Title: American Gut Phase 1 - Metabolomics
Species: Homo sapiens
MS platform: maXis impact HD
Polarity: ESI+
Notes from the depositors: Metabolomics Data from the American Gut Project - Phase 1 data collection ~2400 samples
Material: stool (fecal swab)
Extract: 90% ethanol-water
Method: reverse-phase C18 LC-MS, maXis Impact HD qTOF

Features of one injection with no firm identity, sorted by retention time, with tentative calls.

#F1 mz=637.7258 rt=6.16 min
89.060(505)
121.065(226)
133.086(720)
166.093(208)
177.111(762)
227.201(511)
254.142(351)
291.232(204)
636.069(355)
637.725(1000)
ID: Small ions: 133.086 C6H13O3+, 89.060 C4H9O2+. Formula: undetermined. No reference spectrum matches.

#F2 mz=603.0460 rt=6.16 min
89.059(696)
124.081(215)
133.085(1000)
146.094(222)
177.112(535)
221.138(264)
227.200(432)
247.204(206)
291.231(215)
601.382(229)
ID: Small ions: 89.059 C4H9O2+. Formula: undetermined. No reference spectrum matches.

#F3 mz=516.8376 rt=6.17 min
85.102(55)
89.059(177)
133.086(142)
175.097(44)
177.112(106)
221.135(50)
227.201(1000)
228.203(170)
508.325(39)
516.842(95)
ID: Small ions: 133.086 C6H13O3+, 89.059 C4H9O2+. Formula: undetermined. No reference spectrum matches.
